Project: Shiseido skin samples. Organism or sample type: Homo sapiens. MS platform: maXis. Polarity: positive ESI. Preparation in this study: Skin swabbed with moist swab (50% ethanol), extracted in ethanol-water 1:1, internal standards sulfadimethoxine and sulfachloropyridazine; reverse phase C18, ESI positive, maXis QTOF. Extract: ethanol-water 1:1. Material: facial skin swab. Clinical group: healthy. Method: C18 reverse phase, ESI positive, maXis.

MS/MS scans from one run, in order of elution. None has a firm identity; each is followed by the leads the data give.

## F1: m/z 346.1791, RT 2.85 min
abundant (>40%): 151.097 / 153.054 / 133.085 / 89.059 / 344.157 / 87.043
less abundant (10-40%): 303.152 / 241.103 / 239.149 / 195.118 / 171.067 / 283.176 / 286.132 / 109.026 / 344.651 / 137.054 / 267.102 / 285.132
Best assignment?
By mass alone: 89.059 C4H9O2+, 87.043 C4H7O2+. No confident formula. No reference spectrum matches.

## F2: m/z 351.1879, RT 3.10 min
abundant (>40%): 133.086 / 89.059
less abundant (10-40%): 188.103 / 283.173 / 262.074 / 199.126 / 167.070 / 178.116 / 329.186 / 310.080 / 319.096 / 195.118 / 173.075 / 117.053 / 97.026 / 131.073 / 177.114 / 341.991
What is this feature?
By mass alone: 117.053 C5H9O3+, 89.059 C4H9O2+. No confident formula. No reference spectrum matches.

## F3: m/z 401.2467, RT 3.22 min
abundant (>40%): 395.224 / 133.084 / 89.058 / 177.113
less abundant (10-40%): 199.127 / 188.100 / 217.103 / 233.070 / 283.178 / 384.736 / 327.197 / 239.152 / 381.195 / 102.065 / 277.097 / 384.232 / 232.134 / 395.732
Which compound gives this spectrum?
By mass alone: 89.058 C4H9O2+. No confident formula. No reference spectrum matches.

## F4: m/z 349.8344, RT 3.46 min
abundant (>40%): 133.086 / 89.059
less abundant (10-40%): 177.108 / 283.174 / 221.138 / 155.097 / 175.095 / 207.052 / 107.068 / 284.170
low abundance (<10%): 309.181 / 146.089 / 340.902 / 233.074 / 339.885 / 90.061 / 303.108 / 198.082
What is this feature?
By mass alone: 107.068 C4H11O3+, 89.059 C4H9O2+. No confident formula. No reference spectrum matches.

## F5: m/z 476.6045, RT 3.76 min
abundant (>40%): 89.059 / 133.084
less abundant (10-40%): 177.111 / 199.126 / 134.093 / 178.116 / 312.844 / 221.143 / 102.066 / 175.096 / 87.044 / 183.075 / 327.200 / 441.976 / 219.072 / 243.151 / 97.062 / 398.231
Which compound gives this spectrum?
By mass alone: 89.059 C4H9O2+, 87.044 C4H7O2+. No confident formula. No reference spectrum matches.

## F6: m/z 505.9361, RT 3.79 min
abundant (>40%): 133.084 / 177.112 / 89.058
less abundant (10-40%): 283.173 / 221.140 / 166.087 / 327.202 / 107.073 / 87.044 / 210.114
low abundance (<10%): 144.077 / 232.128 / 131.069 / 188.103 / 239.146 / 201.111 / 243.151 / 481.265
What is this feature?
By mass alone: 89.058 C4H9O2+, 87.044 C4H7O2+. No confident formula. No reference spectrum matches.

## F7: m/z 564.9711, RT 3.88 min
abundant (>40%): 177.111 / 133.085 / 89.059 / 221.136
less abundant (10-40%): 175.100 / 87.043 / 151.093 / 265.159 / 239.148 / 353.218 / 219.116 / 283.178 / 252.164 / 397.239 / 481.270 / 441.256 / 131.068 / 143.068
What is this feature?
By mass alone: 89.059 C4H9O2+, 87.043 C4H7O2+. No confident formula. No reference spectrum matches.

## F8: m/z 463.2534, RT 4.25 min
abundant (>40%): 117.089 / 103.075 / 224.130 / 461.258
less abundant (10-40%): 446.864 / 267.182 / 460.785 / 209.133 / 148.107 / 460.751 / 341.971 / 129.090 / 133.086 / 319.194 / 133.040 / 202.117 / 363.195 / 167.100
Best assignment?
By mass alone: 148.107 C5H14N3O2+. No confident formula. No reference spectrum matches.

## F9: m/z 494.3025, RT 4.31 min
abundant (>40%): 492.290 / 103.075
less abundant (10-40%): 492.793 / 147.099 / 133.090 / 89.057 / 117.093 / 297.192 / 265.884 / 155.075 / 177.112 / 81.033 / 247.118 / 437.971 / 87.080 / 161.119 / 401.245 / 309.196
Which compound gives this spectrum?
By mass alone: 117.093 C6H13O2+. No confident formula. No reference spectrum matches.

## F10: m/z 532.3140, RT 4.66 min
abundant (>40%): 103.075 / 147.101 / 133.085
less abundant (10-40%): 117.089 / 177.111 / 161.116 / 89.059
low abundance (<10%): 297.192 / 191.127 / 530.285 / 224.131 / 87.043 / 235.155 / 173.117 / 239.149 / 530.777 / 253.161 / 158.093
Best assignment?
By mass alone: 89.059 C4H9O2+, 87.043 C4H7O2+. Formula candidates: C26H46NO10+, score 0.17. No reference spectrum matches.

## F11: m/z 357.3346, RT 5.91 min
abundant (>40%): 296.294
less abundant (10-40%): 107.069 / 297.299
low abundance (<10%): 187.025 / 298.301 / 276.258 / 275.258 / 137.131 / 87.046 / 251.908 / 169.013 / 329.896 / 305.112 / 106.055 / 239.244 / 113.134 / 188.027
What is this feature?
By mass alone: 107.069 C4H11O3+. No confident formula. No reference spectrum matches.

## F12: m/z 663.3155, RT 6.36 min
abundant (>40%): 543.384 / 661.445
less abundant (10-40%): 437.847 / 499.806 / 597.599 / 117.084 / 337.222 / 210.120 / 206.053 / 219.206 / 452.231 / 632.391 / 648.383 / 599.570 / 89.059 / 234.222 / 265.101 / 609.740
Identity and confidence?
By mass alone: 89.059 C4H9O2+. No confident formula. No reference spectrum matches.

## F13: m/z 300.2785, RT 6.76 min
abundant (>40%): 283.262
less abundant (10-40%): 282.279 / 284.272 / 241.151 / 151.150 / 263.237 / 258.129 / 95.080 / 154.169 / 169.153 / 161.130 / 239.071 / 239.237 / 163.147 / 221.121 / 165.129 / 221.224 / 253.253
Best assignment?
No confident formula. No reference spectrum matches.

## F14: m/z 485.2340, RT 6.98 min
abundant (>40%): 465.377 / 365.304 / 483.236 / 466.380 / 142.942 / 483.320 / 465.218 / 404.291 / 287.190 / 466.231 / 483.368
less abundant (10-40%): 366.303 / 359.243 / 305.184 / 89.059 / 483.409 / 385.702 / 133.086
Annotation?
By mass alone: 89.059 C4H9O2+. No confident formula. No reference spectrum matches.
